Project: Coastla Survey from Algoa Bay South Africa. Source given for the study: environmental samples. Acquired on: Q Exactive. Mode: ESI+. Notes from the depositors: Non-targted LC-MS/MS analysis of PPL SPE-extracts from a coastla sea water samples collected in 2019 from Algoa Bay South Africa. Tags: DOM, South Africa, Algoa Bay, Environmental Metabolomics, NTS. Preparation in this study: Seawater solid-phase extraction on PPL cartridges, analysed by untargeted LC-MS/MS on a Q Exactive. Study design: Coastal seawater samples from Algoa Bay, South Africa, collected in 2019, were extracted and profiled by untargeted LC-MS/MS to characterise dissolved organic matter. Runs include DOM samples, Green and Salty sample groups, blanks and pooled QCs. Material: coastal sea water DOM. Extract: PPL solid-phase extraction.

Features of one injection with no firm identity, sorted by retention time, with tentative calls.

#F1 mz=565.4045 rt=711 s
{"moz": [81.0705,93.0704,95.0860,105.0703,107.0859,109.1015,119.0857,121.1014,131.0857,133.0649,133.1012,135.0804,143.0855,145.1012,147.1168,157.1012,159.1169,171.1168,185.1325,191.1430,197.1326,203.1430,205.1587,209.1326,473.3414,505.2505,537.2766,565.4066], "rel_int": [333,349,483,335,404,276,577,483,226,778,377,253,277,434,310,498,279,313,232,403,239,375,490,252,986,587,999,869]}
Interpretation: The ion is C40H53O2+. Class: Prenol lipids.
Fragment ions: 81.0705 C6H9+; 93.0704 C7H9+; 95.0860 C7H11+; 105.0703 C8H9+; 107.0859 C8H11+; 109.1015 C8H13+; 119.0857 C9H11+; 121.1014 C9H13+; 131.0857 C10H11+; 133.0649 C9H9O+; 133.1012 C10H13+; 135.0804 C9H11O+; 143.0855 C11H11+; 145.1012 C11H13+; 147.1168 C11H15+; 157.1012 C12H13+; 159.1169 C12H15+; 171.1168 C13H15+; 185.1325 C14H17+; 191.1430 C13H19O+; 197.1326 C15H17+; 203.1430 C14H19O+; 205.1587 C14H21O+; 209.1326 C16H17+; 473.3414 C33H45O2+ (loss of C7H8); 565.4066 C40H53O2+ (precursor)

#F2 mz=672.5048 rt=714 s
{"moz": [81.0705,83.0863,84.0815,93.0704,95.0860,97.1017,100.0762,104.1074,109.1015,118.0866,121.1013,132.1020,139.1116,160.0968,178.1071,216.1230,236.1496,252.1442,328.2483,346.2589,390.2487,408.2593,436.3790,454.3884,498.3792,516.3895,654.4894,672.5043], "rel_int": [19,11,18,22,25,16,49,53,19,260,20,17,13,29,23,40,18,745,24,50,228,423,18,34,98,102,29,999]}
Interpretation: Ranked ion formulas (unconfirmed): C37H70NO9+ (97% of fragment height). Under C37H70NO9+: fragments: 516.3895 C28H54NO7+, 498.3792 C28H52NO6+, 454.3884 C27H52NO4+, 408.2593 C19H38NO8+, 390.2487 C19H36NO7+, 346.2589 C18H36NO5+, 252.1442 C10H22NO6+, 216.1230 C10H18NO4+. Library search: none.

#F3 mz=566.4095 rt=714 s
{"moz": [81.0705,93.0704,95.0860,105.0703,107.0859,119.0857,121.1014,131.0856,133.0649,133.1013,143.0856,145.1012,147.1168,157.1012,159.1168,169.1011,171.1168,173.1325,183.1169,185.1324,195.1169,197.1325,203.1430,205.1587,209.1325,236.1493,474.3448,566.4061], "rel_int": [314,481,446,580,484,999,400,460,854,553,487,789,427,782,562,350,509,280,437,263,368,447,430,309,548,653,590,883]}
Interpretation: [M+H]+ of C40H52O2; probably Canthaxanthin (Euglenanone), CC(C=CC=C(C)C=CC1=C(C)C(=O)CCC1(C)C)=CC=CC=C(C)C=CC=C(C)C=CC1=C(C)C(=O)CCC1(C)C or a near isomer. Class: Prenol lipids. The selected precursor is its M+1 isotope peak.

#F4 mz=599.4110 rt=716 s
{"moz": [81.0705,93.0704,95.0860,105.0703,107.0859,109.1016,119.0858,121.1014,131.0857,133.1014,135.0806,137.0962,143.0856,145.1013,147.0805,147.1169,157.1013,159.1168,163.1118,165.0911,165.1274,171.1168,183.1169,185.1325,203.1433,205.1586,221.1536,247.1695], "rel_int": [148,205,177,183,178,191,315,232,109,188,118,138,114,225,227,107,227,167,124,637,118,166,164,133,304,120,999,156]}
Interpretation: Best ion formula, uncertain: C40H55O4+.
Fragment ions: 81.0705 C6H9+; 93.0704 C7H9+; 95.0860 C7H11+; 105.0703 C8H9+; 107.0859 C8H11+; 109.1016 C8H13+; 119.0858 C9H11+; 121.1014 C9H13+; 131.0857 C10H11+; 133.1014 C10H13+; 135.0806 C9H11O+; 137.0962 C9H13O+; 143.0856 C11H11+; 145.1013 C11H13+; 147.0805 C10H11O+; 147.1169 C11H15+; 157.1013 C12H13+; 159.1168 C12H15+; 163.1118 C11H15O+; 165.0911 C10H13O2+; 165.1274 C11H17O+; 171.1168 C13H15+; 183.1169 C14H15+; 185.1325 C14H17+; 203.1433 C14H19O+; 205.1586 C14H21O+; 221.1536 C14H21O2+; 247.1695 C16H23O2+

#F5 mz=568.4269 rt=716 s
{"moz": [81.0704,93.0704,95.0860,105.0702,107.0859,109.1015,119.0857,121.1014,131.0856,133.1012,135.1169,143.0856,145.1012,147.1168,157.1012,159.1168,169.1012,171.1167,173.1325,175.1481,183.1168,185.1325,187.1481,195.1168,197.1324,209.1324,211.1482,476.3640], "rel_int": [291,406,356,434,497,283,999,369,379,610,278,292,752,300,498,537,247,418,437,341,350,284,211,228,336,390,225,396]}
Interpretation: Small ions: 173.1325 C13H17+, 171.1167 C13H15+, 169.1012 C13H13+, 159.1168 C12H15+, 157.1012 C12H13+, 147.1168 C11H15+, 145.1012 C11H13+, 143.0856 C11H11+, 135.1169 C10H15+, 133.1012 C10H13+, 131.0856 C10H11+, 121.1014 C9H13+, 119.0857 C9H11+, 109.1015 C8H13+, 107.0859 C8H11+, 105.0702 C8H9+, 95.0860 C7H11+, 93.0704 C7H9+, 81.0704 C6H9+. Ranked ion formulas (unconfirmed): C38H54N3O+ (100% of fragment height). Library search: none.

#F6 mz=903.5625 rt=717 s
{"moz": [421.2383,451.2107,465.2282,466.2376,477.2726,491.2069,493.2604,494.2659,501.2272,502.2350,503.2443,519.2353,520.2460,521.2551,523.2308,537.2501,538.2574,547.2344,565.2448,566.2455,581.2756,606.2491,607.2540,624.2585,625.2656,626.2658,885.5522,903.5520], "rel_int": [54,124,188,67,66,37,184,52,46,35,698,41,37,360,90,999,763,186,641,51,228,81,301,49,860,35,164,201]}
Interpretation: Tentatively C=Cc1c(C)c2cc3nc(c4c5nc(cc6[nH]c(cc1[nH]2)c(C)c6CC)C(C)=C5C(=O)OC4(O)C(=O)OC)C(CCC(=O)OCC=C(C)CCCC(C)CCCC(C)CCCC(C)C)C3C or a related isomer (C55H74N4O7, [M+H]+). Class: Tetrapyrroles and derivatives.
Ranked candidates for C55H74N4O7 [M+H]+: C=Cc1c(C)c2cc3nc(c4c5nc(cc6[nH]c(cc1[nH]2)c(C)c6CC)C(C)=C5C(=O)OC4(O)C(=O)OC)C(CCC(=O)OCC=C(C)CCCC(C)CCCC(C)CCCC(C)C)C3C (53%); not listed (47%)
Fragment ions: 466.2376 C31H32NO3+; 477.2726 C24H37N4O6+; 501.2272 C31H33O6+; 537.2501 C32H33N4O4+; 538.2574 C29H36N3O7+; 547.2344 C33H31N4O4+; 565.2448 C33H33N4O5+; 581.2756 C34H37N4O5+; 606.2491 C37H36NO7+; 607.2540 C35H35N4O6+; 625.2656 C35H37N4O7+; 885.5522 C55H73N4O6+ (loss of H2O)

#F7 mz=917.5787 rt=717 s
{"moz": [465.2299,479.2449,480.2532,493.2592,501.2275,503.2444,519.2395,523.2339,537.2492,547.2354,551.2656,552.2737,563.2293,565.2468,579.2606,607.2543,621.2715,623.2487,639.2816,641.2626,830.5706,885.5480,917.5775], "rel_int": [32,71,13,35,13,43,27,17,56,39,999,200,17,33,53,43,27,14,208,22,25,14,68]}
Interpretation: Best ion formula, uncertain: C56H77N4O7+.
Ranked candidates for C56H76N4O7 [M+H]+: C=Cc1c(C)c2cc3nc(c4c5nc(cc6[nH]c(cc1[nH]2)c(C)c6CC)C(C)=C5C(=O)OC4(OC)C(=O)OC)C(CCC(=O)OCC=C(C)CCCC(C)CCCC(C)CCCC(C)C)C3C (15%); C=Cc1c2[nH]c(c1C)C=C1N=C(C(=C(O)C(=O)OC)C3=NC(=CC4=NC(=C2)C(C)=C4CC)C(C)=C3C(=O)OC)C(CCC(=O)OCC=C(C)CCCC(C)CCCC(C)CCCC(C)C)C1C (6%); not listed (79%)
Fragment ions: 537.2492 C32H33N4O4+; 551.2656 C33H35N4O4+; 579.2606 C34H35N4O5+; 607.2543 C35H35N4O6+; 639.2816 C36H39N4O7+; 917.5775 C56H77N4O7+ (precursor)

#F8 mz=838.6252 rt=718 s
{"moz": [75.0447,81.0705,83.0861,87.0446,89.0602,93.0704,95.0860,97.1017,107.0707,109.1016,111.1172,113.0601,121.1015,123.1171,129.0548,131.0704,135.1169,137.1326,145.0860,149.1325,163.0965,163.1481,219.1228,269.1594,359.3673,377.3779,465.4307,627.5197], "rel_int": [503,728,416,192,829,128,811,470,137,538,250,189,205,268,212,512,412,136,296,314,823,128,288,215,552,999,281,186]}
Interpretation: Small ions: 163.1481 C12H19+, 149.1325 C11H17+, 145.0860 C7H13O3+, 137.1326 C10H17+, 135.1169 C10H15+, 131.0704 C6H11O3+, 129.0548 C6H9O3+, 123.1171 C9H15+, 121.1015 C9H13+, 113.0601 C6H9O2+, 111.1172 C8H15+, 109.1016 C8H13+, 107.0707 C4H11O3+, 97.1017 C7H13+, 95.0860 C7H11+, 93.0704 C7H9+, 89.0602 C4H9O2+, 87.0446 C4H7O2+, 83.0861 C6H11+, 81.0705 C6H9+, 75.0447 C3H7O2+. Possible markers: 89.0602 (polyethylene glycol unit). No confident formula. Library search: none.

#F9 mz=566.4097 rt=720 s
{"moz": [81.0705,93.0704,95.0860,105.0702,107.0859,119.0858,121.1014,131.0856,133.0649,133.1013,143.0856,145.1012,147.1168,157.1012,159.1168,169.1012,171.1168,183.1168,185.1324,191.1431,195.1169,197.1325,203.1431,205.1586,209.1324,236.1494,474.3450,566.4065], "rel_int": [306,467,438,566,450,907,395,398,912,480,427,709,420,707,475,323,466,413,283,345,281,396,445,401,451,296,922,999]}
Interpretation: Best ion formula, uncertain: C40H53O2+. The selected precursor is its M+1 isotope peak.

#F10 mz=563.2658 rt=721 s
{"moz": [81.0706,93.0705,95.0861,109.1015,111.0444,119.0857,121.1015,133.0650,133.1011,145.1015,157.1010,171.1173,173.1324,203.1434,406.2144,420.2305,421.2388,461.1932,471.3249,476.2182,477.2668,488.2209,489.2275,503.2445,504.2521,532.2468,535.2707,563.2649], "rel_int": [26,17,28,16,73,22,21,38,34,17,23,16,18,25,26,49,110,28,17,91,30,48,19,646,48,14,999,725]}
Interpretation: Best ion formula, uncertain: C34H35N4O4+.
Ranked candidates for C34H34N4O4 [M+H]+: C=CC1=C(C)c2cc3[nH]c(cc4nc(cc5[nH]c(cc1n2)c(C)c5CCC(=O)O)C(CCOC=O)=C4C)c(C)c3C=C (20%); not listed (80%)
Fragment ions: 111.0444 C6H7O2+; 503.2445 C32H31N4O2+ (loss of C2H4O2); 535.2707 C33H35N4O3+ (loss of CO); 563.2649 C34H35N4O4+ (precursor)

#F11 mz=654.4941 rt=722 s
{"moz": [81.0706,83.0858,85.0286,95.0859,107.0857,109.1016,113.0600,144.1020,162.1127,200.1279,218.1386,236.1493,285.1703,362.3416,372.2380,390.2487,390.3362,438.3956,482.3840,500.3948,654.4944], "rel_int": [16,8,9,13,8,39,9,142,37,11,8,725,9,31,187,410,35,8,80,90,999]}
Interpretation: Best ion formula, uncertain: C37H68NO8+. A better scan would help confirm this.
Fragment ions: 109.1016 C8H13+; 162.1127 C7H16NO3+; 236.1493 C10H22NO5+; 362.3416 C24H44NO+; 372.2380 C19H34NO6+; 390.2487 C19H36NO7+; 390.3362 C25H44NO2+; 482.3840 C28H52NO5+; 500.3948 C28H54NO6+; 654.4944 C37H68NO8+ (precursor)

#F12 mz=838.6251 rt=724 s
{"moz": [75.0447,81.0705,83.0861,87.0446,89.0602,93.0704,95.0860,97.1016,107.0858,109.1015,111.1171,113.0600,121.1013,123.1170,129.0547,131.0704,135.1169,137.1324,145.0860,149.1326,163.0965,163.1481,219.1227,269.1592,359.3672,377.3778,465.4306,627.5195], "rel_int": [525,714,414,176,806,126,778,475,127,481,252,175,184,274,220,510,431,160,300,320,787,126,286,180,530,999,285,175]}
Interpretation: Small ions: 163.1481 C12H19+, 149.1326 C11H17+, 145.0860 C7H13O3+, 137.1324 C10H17+, 135.1169 C10H15+, 131.0704 C6H11O3+, 129.0547 C6H9O3+, 123.1170 C9H15+, 121.1013 C9H13+, 113.0600 C6H9O2+, 111.1171 C8H15+, 109.1015 C8H13+, 107.0858 C8H11+, 97.1016 C7H13+, 95.0860 C7H11+, 93.0704 C7H9+, 89.0602 C4H9O2+, 87.0446 C4H7O2+, 83.0861 C6H11+, 81.0705 C6H9+, 75.0447 C3H7O2+. Possible markers: 89.0602 (polyethylene glycol unit). No confident formula. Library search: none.

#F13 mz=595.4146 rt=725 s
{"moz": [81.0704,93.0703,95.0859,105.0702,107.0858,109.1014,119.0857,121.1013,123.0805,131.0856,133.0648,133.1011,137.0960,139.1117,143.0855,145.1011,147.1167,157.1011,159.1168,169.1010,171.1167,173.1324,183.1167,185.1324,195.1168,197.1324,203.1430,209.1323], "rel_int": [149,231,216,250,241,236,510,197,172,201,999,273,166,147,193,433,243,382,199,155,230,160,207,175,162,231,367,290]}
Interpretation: Best ion formula, uncertain: C41H55O3+.
Fragment ions: 81.0704 C6H9+; 93.0703 C7H9+; 95.0859 C7H11+; 105.0702 C8H9+; 107.0858 C8H11+; 109.1014 C8H13+; 119.0857 C9H11+; 121.1013 C9H13+; 123.0805 C8H11O+; 131.0856 C10H11+; 133.0648 C9H9O+; 133.1011 C10H13+; 137.0960 C9H13O+; 139.1117 C9H15O+; 143.0855 C11H11+; 145.1011 C11H13+; 147.1167 C11H15+; 157.1011 C12H13+; 159.1168 C12H15+; 169.1010 C13H13+; 171.1167 C13H15+; 173.1324 C13H17+; 183.1167 C14H15+; 185.1324 C14H17+; 195.1168 C15H15+; 197.1324 C15H17+; 203.1430 C14H19O+; 209.1323 C16H17+

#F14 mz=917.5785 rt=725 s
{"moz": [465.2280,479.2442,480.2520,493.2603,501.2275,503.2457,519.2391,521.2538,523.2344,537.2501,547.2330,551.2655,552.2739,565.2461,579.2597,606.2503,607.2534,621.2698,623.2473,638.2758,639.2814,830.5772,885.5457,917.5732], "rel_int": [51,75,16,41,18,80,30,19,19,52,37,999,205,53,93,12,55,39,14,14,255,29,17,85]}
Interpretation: Best ion formula, uncertain: C56H77N4O7+.
Ranked candidates for C56H76N4O7 [M+H]+: C=Cc1c(C)c2cc3nc(c4c5nc(cc6[nH]c(cc1[nH]2)c(C)c6CC)C(C)=C5C(=O)OC4(OC)C(=O)OC)C(CCC(=O)OCC=C(C)CCCC(C)CCCC(C)CCCC(C)C)C3C (15%); C=Cc1c2[nH]c(c1C)C=C1N=C(C(=C(O)C(=O)OC)C3=NC(=CC4=NC(=C2)C(C)=C4CC)C(C)=C3C(=O)OC)C(CCC(=O)OCC=C(C)CCCC(C)CCCC(C)CCCC(C)C)C1C (6%); not listed (79%)
Fragment ions: 503.2457 C32H31N4O2+; 537.2501 C32H33N4O4+; 551.2655 C33H35N4O4+; 565.2461 C33H33N4O5+; 579.2597 C34H35N4O5+; 639.2814 C36H39N4O7+; 917.5732 C56H77N4O7+ (precursor)

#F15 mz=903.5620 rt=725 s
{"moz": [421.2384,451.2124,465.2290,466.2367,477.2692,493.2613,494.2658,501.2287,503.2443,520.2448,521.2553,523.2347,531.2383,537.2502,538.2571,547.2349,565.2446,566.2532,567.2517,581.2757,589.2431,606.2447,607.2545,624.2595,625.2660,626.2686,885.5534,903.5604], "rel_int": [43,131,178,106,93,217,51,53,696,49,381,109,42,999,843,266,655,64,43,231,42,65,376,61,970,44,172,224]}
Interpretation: Tentatively C=Cc1c(C)c2cc3nc(c4c5nc(cc6[nH]c(cc1[nH]2)c(C)c6CC)C(C)=C5C(=O)OC4(O)C(=O)OC)C(CCC(=O)OCC=C(C)CCCC(C)CCCC(C)CCCC(C)C)C3C or a related isomer (C55H74N4O7, [M+H]+). Class: Tetrapyrroles and derivatives.
Ranked candidates for C55H74N4O7 [M+H]+: C=Cc1c(C)c2cc3nc(c4c5nc(cc6[nH]c(cc1[nH]2)c(C)c6CC)C(C)=C5C(=O)OC4(O)C(=O)OC)C(CCC(=O)OCC=C(C)CCCC(C)CCCC(C)CCCC(C)C)C3C (52%); not listed (48%)
Fragment ions: 493.2613 C31H33N4O2+; 520.2448 C29H34N3O6+; 523.2347 C31H31N4O4+; 537.2502 C32H33N4O4+; 538.2571 C29H36N3O7+; 547.2349 C33H31N4O4+; 565.2446 C33H33N4O5+; 581.2757 C34H37N4O5+; 607.2545 C35H35N4O6+; 625.2660 C35H37N4O7+; 885.5534 C55H73N4O6+ (loss of H2O); 903.5604 C55H75N4O7+ (precursor)

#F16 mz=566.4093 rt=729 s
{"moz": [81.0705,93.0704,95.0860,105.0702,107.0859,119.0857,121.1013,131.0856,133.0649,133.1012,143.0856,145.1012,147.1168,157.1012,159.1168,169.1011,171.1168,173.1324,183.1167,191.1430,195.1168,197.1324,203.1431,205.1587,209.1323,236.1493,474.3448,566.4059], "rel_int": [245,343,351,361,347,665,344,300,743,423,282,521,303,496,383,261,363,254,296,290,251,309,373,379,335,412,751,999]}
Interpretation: The ion is C40H53O2+. The selected precursor is its M+1 isotope peak.

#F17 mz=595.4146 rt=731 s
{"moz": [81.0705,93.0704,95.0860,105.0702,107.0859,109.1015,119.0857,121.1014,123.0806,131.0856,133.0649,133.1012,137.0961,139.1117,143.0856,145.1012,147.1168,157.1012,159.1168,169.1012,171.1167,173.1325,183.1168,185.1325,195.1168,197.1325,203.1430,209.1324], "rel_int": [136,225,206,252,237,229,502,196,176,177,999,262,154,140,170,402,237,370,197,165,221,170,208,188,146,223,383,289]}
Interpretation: Best ion formula, uncertain: C41H55O3+.
Fragment ions: 81.0705 C6H9+; 93.0704 C7H9+; 95.0860 C7H11+; 105.0702 C8H9+; 107.0859 C8H11+; 109.1015 C8H13+; 119.0857 C9H11+; 121.1014 C9H13+; 123.0806 C8H11O+; 131.0856 C10H11+; 133.0649 C9H9O+; 133.1012 C10H13+; 137.0961 C9H13O+; 139.1117 C9H15O+; 143.0856 C11H11+; 145.1012 C11H13+; 147.1168 C11H15+; 157.1012 C12H13+; 159.1168 C12H15+; 169.1012 C13H13+; 171.1167 C13H15+; 173.1325 C13H17+; 183.1168 C14H15+; 185.1325 C14H17+; 195.1168 C15H15+; 197.1325 C15H17+; 203.1430 C14H19O+; 209.1324 C16H17+

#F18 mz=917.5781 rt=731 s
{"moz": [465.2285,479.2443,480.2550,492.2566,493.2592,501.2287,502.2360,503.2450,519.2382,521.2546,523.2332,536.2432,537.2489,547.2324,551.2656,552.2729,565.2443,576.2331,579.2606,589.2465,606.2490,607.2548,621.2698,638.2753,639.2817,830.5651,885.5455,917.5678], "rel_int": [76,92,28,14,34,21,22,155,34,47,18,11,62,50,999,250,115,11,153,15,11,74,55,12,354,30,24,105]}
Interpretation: Best ion formula, uncertain: C56H77N4O7+.
Ranked candidates for C56H76N4O7 [M+H]+: C=Cc1c(C)c2cc3nc(c4c5nc(cc6[nH]c(cc1[nH]2)c(C)c6CC)C(C)=C5C(=O)OC4(OC)C(=O)OC)C(CCC(=O)OCC=C(C)CCCC(C)CCCC(C)CCCC(C)C)C3C (27%); C=Cc1c2[nH]c(c1C)C=C1N=C(C(=C(O)C(=O)OC)C3=NC(=CC4=NC(=C2)C(C)=C4CC)C(C)=C3C(=O)OC)C(CCC(=O)OCC=C(C)CCCC(C)CCCC(C)CCCC(C)C)C1C (4%); not listed (69%)
Fragment ions: 537.2489 C32H33N4O4+; 551.2656 C33H35N4O4+; 552.2729 C30H38N3O7+; 565.2443 C33H33N4O5+; 579.2606 C34H35N4O5+; 607.2548 C35H35N4O6+; 621.2698 C36H37N4O6+; 639.2817 C36H39N4O7+

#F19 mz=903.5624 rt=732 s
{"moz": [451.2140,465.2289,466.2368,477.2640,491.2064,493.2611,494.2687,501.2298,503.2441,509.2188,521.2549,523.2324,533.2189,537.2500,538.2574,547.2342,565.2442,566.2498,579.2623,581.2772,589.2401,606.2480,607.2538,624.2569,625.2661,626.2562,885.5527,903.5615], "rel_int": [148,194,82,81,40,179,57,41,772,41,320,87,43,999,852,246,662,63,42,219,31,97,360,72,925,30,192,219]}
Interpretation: Tentatively C=Cc1c(C)c2cc3nc(c4c5nc(cc6[nH]c(cc1[nH]2)c(C)c6CC)C(C)=C5C(=O)OC4(O)C(=O)OC)C(CCC(=O)OCC=C(C)CCCC(C)CCCC(C)CCCC(C)C)C3C or a related isomer (C55H74N4O7, [M+H]+). Class: Tetrapyrroles and derivatives.
Ranked candidates for C55H74N4O7 [M+H]+: C=Cc1c(C)c2cc3nc(c4c5nc(cc6[nH]c(cc1[nH]2)c(C)c6CC)C(C)=C5C(=O)OC4(O)C(=O)OC)C(CCC(=O)OCC=C(C)CCCC(C)CCCC(C)CCCC(C)C)C3C (53%); not listed (47%)
Fragment ions: 494.2687 C33H36NO3+; 509.2188 C30H29N4O4+; 533.2189 C32H29N4O4+; 537.2500 C32H33N4O4+; 538.2574 C29H36N3O7+; 547.2342 C33H31N4O4+; 565.2442 C33H33N4O5+; 579.2623 C34H35N4O5+; 581.2772 C34H37N4O5+; 607.2538 C35H35N4O6+; 625.2661 C35H37N4O7+; 885.5527 C55H73N4O6+ (loss of H2O); 903.5615 C55H75N4O7+ (precursor)
